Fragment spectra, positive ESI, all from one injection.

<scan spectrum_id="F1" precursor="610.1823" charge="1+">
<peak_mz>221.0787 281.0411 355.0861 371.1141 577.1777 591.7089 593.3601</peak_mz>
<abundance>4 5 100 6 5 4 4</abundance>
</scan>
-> Reads as siloxane background ion. A better scan would help confirm this. (p = 0.93). Observed at 62.0 min.

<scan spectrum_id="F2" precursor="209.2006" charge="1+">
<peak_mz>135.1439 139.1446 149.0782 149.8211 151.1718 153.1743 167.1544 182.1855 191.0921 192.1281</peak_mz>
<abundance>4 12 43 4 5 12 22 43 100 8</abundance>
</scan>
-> Losses from the precursor: C3H6 to 167.1544. Low-mass fragments fit 167.1544 C10H19N2+. Observed at 62.1 min.

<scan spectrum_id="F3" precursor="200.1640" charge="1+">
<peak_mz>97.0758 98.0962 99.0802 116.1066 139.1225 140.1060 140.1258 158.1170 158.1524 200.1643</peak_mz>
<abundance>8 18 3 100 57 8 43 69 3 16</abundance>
<assignment>"" "C6H12N+" "" "C6H14NO+" "" "C8H14NO+" "" "C8H16NO2+" "" "precursor"</assignment>
</scan>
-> Likely formula C11H21NO2 ([M+H]+, ion C11H22NO2+). (p = 0.74). Observed at 62.1 min.

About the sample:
Species: Homo sapiens
Instrument: LTQ Orbitrap Velos
Preparation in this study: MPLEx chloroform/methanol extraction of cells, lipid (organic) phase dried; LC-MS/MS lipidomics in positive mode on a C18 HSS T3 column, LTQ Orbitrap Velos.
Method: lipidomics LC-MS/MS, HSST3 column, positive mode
Material: primary lung fibroblasts
Time: 36 h
Treatment: icMERS-CoV infection
Data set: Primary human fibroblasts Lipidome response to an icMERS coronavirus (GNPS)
